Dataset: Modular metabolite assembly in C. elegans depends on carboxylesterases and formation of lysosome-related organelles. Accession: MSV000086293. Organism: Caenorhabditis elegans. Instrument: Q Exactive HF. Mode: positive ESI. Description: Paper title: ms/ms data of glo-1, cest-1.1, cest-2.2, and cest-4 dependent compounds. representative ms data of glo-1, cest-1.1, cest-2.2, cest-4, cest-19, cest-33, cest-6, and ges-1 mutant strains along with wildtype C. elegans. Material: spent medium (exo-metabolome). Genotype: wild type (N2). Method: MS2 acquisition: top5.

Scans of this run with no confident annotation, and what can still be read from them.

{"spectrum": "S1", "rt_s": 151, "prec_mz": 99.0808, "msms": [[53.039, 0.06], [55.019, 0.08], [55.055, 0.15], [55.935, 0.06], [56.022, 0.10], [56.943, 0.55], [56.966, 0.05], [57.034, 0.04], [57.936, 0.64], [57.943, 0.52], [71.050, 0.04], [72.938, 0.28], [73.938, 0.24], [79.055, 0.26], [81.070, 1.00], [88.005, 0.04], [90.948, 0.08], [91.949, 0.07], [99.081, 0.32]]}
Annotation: Tentative composition C6H11O+.

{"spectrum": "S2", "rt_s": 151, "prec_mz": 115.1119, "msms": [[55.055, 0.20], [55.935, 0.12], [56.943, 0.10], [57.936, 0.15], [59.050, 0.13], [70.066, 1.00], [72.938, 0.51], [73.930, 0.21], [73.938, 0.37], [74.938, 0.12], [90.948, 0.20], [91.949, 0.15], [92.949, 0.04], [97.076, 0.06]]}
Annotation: Likely inorganic or metal-containing ion.

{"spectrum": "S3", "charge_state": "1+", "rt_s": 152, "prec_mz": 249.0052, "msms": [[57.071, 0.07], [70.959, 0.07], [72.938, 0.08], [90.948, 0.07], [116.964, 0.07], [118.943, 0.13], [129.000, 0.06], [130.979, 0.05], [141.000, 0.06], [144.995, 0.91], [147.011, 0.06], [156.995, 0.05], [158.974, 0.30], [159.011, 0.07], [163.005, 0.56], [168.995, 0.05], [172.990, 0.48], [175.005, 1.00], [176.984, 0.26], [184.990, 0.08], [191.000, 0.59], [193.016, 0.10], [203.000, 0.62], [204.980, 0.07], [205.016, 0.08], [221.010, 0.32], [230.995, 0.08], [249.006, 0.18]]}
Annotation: Probably not a sample metabolite as such: iron adduct ion, FeC7H13O6+.

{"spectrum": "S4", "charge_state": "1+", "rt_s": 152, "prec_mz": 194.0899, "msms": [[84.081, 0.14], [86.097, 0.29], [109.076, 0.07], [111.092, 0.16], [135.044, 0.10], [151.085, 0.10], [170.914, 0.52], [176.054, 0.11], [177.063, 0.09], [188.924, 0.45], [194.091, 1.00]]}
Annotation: Tentative composition C7H13N3NaO2+. A better scan would help confirm this.

{"spectrum": "S5", "rt_s": 152, "prec_mz": 155.0814, "msms": [[70.066, 0.14, "C4H8N+ (loss of C3H3NO2)"], [72.938, 0.03], [82.066, 0.03, "C5H8N+ (loss of C2H3NO2)"], [83.930, 0.01], [85.040, 0.01, "C3H5N2O+ (loss of C4H6O)"], [86.097, 0.01], [90.948, 0.01], [98.060, 0.01, "C5H8NO+ (loss of C2H3NO)"], [99.092, 0.03, "C5H11N2+ (loss of C2O2)"], [113.071, 0.02, "C5H9N2O+ (loss of C2H2O)"], [113.964, 0.06], [127.087, 0.12, "C6H11N2O+ (loss of CO)"], [131.951, 0.01], [131.974, 0.01], [137.071, 0.01, "C7H9N2O+ (loss of H2O)"], [137.080, 0.01], [137.107, 0.01], [155.081, 1.00, "C7H11N2O2+ (precursor)"]]}
Annotation: [M+H]+ of C7H10N2O2; probably Cyclo-prolylglycine, O=C1NCC(=O)N2CCCC12 or a near isomer. Class: Carboxylic acids and derivatives.
Chance of each structure for C7H10N2O2 [M+H]+: Cyclo-prolylglycine, O=C1NCC(=O)N2CCCC12: 0.88 | something else: 0.12

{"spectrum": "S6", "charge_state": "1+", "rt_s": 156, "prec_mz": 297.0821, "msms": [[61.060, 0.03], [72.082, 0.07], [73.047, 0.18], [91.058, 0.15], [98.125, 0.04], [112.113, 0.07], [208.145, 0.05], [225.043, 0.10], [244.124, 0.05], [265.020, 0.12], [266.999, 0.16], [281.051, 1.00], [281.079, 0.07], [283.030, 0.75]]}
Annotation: Probably not a sample metabolite as such: iron adduct ion, FeC10H25O4S+.

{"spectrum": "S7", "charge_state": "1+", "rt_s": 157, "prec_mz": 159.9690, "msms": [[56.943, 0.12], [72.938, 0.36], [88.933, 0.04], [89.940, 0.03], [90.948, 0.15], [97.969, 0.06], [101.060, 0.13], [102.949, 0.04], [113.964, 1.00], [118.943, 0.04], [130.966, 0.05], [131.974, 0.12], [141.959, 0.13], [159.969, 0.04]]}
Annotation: Likely inorganic or metal-containing ion.

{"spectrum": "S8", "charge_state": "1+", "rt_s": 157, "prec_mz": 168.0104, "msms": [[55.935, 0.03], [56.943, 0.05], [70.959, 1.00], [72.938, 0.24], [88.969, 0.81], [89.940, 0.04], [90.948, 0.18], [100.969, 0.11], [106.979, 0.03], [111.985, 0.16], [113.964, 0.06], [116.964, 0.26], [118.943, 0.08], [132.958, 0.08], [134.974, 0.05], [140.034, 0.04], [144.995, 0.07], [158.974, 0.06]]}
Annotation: Likely inorganic or metal-containing ion.

{"spectrum": "S9", "charge_state": "1+", "rt_s": 159, "prec_mz": 86.0605, "msms": [[53.003, 0.04], [58.066, 1.00, "C3H8N+ (loss of CO)"], [69.034, 0.24, "C4H5O+ (loss of NH3)"], [69.071, 0.04], [86.061, 0.61, "C4H8NO+ (precursor)"]]}
Annotation: Ion C4H8NO+, likely [M+H]+ of C4H7NO; structure open.
Chance of each structure for C4H7NO [M+H]+: Methacrylamide, C=C(C)C(N)=O: 0.24 | 3-aminobut-3-en-2-one, C=C(N)C(C)=O: 0.03 | something else: 0.73

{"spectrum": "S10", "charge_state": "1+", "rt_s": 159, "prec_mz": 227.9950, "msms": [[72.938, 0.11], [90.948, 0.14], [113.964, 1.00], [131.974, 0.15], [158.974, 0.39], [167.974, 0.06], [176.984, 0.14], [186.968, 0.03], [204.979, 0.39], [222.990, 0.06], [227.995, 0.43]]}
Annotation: Likely inorganic or metal-containing ion.

{"spectrum": "S11", "charge_state": "1+", "rt_s": 159, "prec_mz": 198.1599, "msms": [[72.081, 0.02, "C4H10N+"], [85.077, 0.06, "C4H9N2+"], [99.092, 0.24, "C5H11N2+ (loss of C5H9NO)"], [100.076, 0.18, "C5H10NO+ (loss of C5H10N2)"], [114.092, 0.04, "C6H12NO+ (loss of C4H8N2)"], [127.087, 0.01, "C6H11N2O+ (loss of C4H9N)"], [198.160, 1.00, "C10H20N3O+ (precursor)"]]}
Annotation: Tentative composition C10H20N3O+.

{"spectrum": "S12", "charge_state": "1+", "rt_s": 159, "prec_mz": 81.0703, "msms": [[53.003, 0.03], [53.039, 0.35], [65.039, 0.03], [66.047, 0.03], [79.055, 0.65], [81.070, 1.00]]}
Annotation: Losses from the precursor: C2H4 to 53.039. Fragments with one fitting formula: 79.055 C6H7+. No confident formula. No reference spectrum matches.

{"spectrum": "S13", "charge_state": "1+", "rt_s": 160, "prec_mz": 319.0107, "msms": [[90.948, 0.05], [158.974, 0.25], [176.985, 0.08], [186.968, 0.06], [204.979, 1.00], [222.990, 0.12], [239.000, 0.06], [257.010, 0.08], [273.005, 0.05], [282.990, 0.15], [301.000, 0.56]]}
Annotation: Probably not a sample metabolite as such: iron adduct ion, FeC10H15O8+.

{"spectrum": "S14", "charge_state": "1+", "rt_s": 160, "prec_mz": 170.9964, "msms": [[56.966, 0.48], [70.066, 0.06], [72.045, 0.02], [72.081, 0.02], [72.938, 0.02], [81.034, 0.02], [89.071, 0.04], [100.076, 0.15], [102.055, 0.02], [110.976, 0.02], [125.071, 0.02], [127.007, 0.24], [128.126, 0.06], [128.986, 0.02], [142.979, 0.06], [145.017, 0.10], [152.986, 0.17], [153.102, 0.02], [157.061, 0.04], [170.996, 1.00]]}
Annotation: Probably not a sample metabolite as such: calcium adduct ion, CaC5H7O4+.

{"spectrum": "S15", "charge_state": "1+", "rt_s": 163, "prec_mz": 159.1127, "msms": [[55.935, 0.08], [59.061, 1.00, "C2H7N2+"], [72.081, 0.11, "C4H10N+ (loss of C3H5NO2)"], [72.938, 0.44], [73.065, 0.10, "C4H9O+ (loss of C3H6N2O)"], [86.061, 0.42, "C4H8NO+ (loss of C3H7NO)"], [86.097, 0.05, "C5H12N+ (loss of C2H3NO2)"], [90.948, 0.38], [99.092, 0.04], [100.076, 0.26, "C5H10NO+ (loss of C2H5NO)"], [101.060, 0.33, "C5H9O2+ (loss of C2H6N2)"], [108.959, 0.04], [109.076, 0.05, "C6H9N2+ (loss of CH6O2)"], [110.061, 0.04, "C6H8NO+ (loss of CH7NO)"], [113.964, 0.17], [114.092, 0.29, "C6H12NO+ (loss of CH3NO)"], [117.070, 0.05], [117.103, 0.17, "C5H13N2O+ (loss of C2H2O)"], [117.959, 0.03], [127.087, 0.27, "C6H11N2O+ (loss of CH4O)"], [128.951, 0.13], [131.118, 0.08, "C6H15N2O+ (loss of CO)"], [135.945, 0.06], [141.102, 0.04], [142.122, 0.05], [159.113, 0.72, "C7H15N2O2+ (precursor)"]]}
Annotation: Ion C7H15N2O2+, likely [M+H]+ of C7H14N2O2; structure open.

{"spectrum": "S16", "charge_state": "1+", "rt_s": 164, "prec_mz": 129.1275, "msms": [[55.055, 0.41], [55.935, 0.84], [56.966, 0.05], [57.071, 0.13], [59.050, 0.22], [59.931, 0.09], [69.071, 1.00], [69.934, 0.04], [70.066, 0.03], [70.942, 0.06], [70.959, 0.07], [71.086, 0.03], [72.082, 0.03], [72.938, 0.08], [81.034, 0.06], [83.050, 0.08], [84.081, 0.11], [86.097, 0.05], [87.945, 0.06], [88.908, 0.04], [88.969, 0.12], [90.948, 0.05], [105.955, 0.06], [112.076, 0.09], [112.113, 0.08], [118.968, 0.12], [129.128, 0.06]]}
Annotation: Fragments with one fitting formula: 84.081 C5H10N+, 69.071 C5H9+. No confident formula. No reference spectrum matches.

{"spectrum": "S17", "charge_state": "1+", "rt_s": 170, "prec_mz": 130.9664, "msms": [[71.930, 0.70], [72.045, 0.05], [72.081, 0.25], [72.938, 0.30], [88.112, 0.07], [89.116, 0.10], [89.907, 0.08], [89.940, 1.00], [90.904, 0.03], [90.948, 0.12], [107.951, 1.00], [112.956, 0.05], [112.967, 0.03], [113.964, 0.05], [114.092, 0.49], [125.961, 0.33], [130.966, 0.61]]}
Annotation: Likely inorganic or metal-containing ion.

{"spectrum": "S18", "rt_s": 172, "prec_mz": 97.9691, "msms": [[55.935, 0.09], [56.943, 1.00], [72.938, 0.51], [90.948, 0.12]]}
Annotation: Likely inorganic or metal-containing ion.

{"spectrum": "S19", "charge_state": "1+", "rt_s": 172, "prec_mz": 257.1126, "msms": [[82.066, 0.04], [84.081, 0.03], [86.097, 0.04, "C5H12N+"], [95.050, 0.06, "C6H7O+"], [100.076, 0.21, "C5H10NO+"], [108.045, 0.13, "C6H6NO+"], [114.092, 0.05, "C6H12NO+"], [115.040, 0.04, "C5H7O3+"], [125.071, 1.00, "C6H9N2O+"], [140.069, 0.11], [158.129, 0.07], [195.114, 0.05, "C10H15N2O2+ (loss of CH2O3)"], [195.132, 0.04], [197.139, 0.04], [198.122, 0.11], [198.161, 0.04], [213.032, 0.05], [240.086, 0.29], [240.171, 0.16], [257.113, 0.65, "C11H17N2O5+ (precursor)"]]}
Annotation: Ion C11H17N2O5+, likely [M+H]+ of C11H16N2O5; structure open.
Chance of each structure for C11H16N2O5 [M+H]+: 1-(beta-Ribofuranosyl)-1,4-dihydronicotinamide, NC(=O)C1=CN(C2OC(CO)C(O)C2O)C=CC1: 0.44 | NC(=O)C1=CN(C2OC(CO)C(O)C2O)CC=C1: 0.10 | NC(=O)C1=CC=CN(C2OC(CO)C(O)C2O)C1: 0.08 | something else: 0.38
